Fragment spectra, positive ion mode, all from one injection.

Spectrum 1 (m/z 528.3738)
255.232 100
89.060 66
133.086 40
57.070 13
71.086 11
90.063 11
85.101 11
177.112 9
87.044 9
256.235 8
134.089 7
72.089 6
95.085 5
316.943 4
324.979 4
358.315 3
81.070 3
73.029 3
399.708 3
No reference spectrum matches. Formula candidates: C25H54NO10+ (70% of fragment height). The first would be C25H50O10 as [M+NH4]+. If C25H54NO10+: fragments: 255.232 C16H31O2+, 133.086 C6H13O3+, 89.060 C4H9O2+, 85.101 C6H13+, 71.086 C5H11+, 57.070 C4H9+. RT 435 s.

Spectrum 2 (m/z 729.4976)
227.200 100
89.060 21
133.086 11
[M+H]+ of C36H72O14; probably CCCCCCCCCCCC(=O)OCCOCCOCCOCCOCCOCCOCCOCCOCCOCCOCCOCCO or a near isomer. Class: Fatty Acyls. RT 403 s.
Candidates for C36H72O14 [M+H]+, with the chance of each: CCCCCCCCCCCC(=O)OCCOCCOCCOCCOCCOCCOCCOCCOCCOCCOCCOCCO (0.73); none of these (0.27)

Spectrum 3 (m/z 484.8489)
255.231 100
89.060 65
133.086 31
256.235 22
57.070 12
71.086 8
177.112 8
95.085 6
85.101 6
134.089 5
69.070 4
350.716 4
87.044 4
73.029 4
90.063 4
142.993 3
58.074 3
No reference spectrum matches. No formula scored well. Fragments with one fitting formula: 133.086 C6H13O3+, 95.085 C7H11+, 89.060 C4H9O2+, 71.086 C5H11+, 57.070 C4H9+. RT 439 s.

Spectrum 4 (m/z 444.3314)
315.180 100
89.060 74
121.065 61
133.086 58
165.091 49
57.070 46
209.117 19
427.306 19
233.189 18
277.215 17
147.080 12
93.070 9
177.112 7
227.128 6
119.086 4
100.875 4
Peaks explained: 315.180 C16H27O6+, 165.091 C10H13O2+, 121.065 C8H9O+. [M+NH4]+ of C24H42O6, probably CC(C)(C)CC(C)(C)c1ccc(OCCOCCOCCOCCOCCO)cc1. Class: Benzene and substituted derivatives. RT 392 s.
Candidates for C24H42O6 [M+NH4]+, with the chance of each: CC(C)(C)CC(C)(C)c1ccc(OCCOCCOCCOCCOCCO)cc1 (0.77); none of these (0.23)

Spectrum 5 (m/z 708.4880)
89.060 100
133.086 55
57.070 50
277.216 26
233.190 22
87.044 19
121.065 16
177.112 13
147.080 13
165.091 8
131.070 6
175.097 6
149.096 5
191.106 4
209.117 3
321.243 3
[M+NH4]+ of C36H66O12, probably Octoxynol-11, CC(C)(C)CC(C)(C)c1ccc(OCCOCCOCCOCCOCCOCCOCCOCCOCCOCCOCCO)cc1. Class: Benzene and substituted derivatives. RT 387 s.
Candidates for C36H66O12 [M+NH4]+, with the chance of each: Octoxynol-11, CC(C)(C)CC(C)(C)c1ccc(OCCOCCOCCOCCOCCOCCOCCOCCOCCOCCOCCO)cc1 (0.75); CCCCCCCCc1ccc(OCCOCCOCCOCCOCCOCCOCCOCCOCCOCCOCCO)cc1 (0.03); none of these (0.22)

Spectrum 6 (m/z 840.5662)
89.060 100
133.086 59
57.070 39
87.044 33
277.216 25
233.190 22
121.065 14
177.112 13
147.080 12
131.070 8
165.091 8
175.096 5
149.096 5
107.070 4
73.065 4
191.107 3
Ion C42H82NO15+, likely [M+NH4]+ of C42H78O15; structure open. RT 384 s.
Candidates for C42H78O15 [M+NH4]+, with the chance of each: Triton X-100.14, CC(C)(C)CC(C)(C)c1ccc(OCCOCCOCCOCCOCCOCCOCCOCCOCCOCCOCCOCCOCCOCCO)cc1 (0.30); CCCCCCCCc1ccc(OCCOCCOCCOCCOCCOCCOCCOCCOCCOCCOCCOCCOCCOCCO)cc1 (0.15); none of these (0.55)

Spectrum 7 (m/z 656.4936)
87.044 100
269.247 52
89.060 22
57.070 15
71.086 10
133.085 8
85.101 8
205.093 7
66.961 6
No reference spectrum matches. Formula candidates: C33H70NO11+ (80% of fragment height). The first would be C33H66O11 as [M+NH4]+. If C33H70NO11+: fragment formulas: 269.247 C17H33O2+, 89.060 C4H9O2+, 87.044 C4H7O2+. RT 469 s.

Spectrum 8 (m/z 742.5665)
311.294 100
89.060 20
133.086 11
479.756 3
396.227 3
Fragment formulas: 311.294 C20H39O2+, 133.086 C6H13O3+, 89.060 C4H9O2+. Tentatively CCCCCCCCCCCCCCCCCC(=O)OCCOCCOCCOCCOCCOCCOCCOCCOCCOCCO or a related isomer (C38H76O12, [M+NH4]+). RT 528 s.
Candidates for C38H76O12 [M+NH4]+, with the chance of each: CCCCCCCCCCCCCCCCCC(=O)OCCOCCOCCOCCOCCOCCOCCOCCOCCOCCO (0.50); none of these (0.50)

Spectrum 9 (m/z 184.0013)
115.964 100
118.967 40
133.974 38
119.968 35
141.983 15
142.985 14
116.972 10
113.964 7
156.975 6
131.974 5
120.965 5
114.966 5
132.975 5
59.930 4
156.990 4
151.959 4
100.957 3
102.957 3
Likely inorganic or metal-containing ion. RT 717 s.

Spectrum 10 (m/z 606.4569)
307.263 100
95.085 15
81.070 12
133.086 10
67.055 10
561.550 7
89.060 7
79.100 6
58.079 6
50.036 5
Peaks explained: 307.263 C20H35O2+, 95.085 C7H11+. Ion C32H64NO9+, likely [M+NH4]+ of C32H60O9; structure open. Class: Fatty Acyls. RT 473 s.
Candidates for C32H60O9 [M+NH4]+, with the chance of each: CCCCCC=CCC=CCCCCCCCC(=O)OCCOCCOCCOCCOCCOCCOCCO (in silico) (0.18); none of these (0.82)

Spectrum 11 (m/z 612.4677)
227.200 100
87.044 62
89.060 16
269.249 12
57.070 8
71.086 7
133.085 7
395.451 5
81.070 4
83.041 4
Tentative composition C31H66NO10+. RT 467 s.
Candidates for C31H62O10 [M+NH4]+, with the chance of each: CCCCCCCCCCCCCOCCOCCOCCOCCOCCOCCOCCOCCOC(C)=O (0.12); none of these (0.88)

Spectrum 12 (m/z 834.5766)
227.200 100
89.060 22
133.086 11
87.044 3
[M+NH4]+ of C40H80O16; probably CCCCCCCCCCCC(=O)OCCOCCOCCOCCOCCOCCOCCOCCOCCOCCOCCOCCOCCOCCO or a near isomer. Class: Fatty Acyls. RT 400 s.
Candidates for C40H80O16 [M+NH4]+, with the chance of each: CCCCCCCCCCCC(=O)OCCOCCOCCOCCOCCOCCOCCOCCOCCOCCOCCOCCOCCOCCO (0.74); none of these (0.26)

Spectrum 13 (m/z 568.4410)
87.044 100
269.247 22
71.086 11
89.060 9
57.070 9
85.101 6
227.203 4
Fragments: 269.247 C17H33O2+, 87.044 C4H7O2+, 71.086 C5H11+. Tentatively CCCCCCCCCCCCCOCCOCCOCCOCCOCCOCCOCCOC(C)=O or a related isomer (C29H58O9, [M+NH4]+). Class: Carboxylic acids and derivatives. RT 473 s.
Candidates for C29H58O9 [M+NH4]+, with the chance of each: CCCCCCCCCCCCCOCCOCCOCCOCCOCCOCCOCCOC(C)=O (0.65); none of these (0.35)

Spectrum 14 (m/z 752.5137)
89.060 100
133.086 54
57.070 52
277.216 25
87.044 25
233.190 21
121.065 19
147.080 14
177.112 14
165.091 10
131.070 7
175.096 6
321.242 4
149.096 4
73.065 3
[M+NH4]+ of C38H70O13, probably CC(C)(C)CC(C)(C)c1ccc(OCCOCCOCCOCCOCCOCCOCCOCCOCCOCCOCCOCCO)cc1. Class: Benzene and substituted derivatives. RT 386 s.
Candidates for C38H70O13 [M+NH4]+, with the chance of each: CC(C)(C)CC(C)(C)c1ccc(OCCOCCOCCOCCOCCOCCOCCOCCOCCOCCOCCOCCO)cc1 (0.75); CCCCCCCCc1ccc(OCCOCCOCCOCCOCCOCCOCCOCCOCCOCCOCCOCCO)cc1 (0.04); none of these (0.21)

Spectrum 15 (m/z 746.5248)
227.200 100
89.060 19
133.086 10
[M+NH4]+ of C36H72O14; probably CCCCCCCCCCCC(=O)OCCOCCOCCOCCOCCOCCOCCOCCOCCOCCOCCOCCO or a near isomer. Class: Fatty Acyls. RT 402 s.
Candidates for C36H72O14 [M+NH4]+, with the chance of each: CCCCCCCCCCCC(=O)OCCOCCOCCOCCOCCOCCOCCOCCOCCOCCOCCOCCO (0.70); none of these (0.30)

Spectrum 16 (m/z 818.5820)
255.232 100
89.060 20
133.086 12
[M+NH4]+ of C40H80O15; probably CCCCCCCCCCCCCC(=O)OCCOCCOCCOCCOCCOCCOCCOCCOCCOCCOCCOCCOCCO or a near isomer. Class: Fatty Acyls. RT 443 s.
Candidates for C40H80O15 [M+NH4]+, with the chance of each: CCCCCCCCCCCCCC(=O)OCCOCCOCCOCCOCCOCCOCCOCCOCCOCCOCCOCCOCCO (0.77); none of these (0.23)

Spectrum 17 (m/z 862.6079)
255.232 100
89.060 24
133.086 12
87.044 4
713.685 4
[M+NH4]+ of C42H84O16; probably CCCCCCCCCCCCCC(=O)OCCOCCOCCOCCOCCOCCOCCOCCOCCOCCOCCOCCOCCOCCO or a near isomer. Class: Fatty Acyls. RT 442 s.
Candidates for C42H84O16 [M+NH4]+, with the chance of each: CCCCCCCCCCCCCC(=O)OCCOCCOCCOCCOCCOCCOCCOCCOCCOCCOCCOCCOCCOCCO (0.75); none of these (0.25)

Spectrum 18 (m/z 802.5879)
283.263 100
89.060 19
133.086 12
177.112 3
Peaks explained: 283.263 C18H35O2+, 133.086 C6H13O3+, 89.060 C4H9O2+. [M+NH4]+ of C40H80O14; probably CCCCCCCCCCCCCCCC(=O)OCCOCCOCCOCCOCCOCCOCCOCCOCCOCCOCCOCCO or a near isomer. Class: Fatty Acyls. RT 486 s.
Candidates for C40H80O14 [M+NH4]+, with the chance of each: CCCCCCCCCCCCCCCC(=O)OCCOCCOCCOCCOCCOCCOCCOCCOCCOCCOCCOCCO (0.72); none of these (0.28)

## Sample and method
Source given for the study: environmental samples
Acquired on: Q Exactive
Sample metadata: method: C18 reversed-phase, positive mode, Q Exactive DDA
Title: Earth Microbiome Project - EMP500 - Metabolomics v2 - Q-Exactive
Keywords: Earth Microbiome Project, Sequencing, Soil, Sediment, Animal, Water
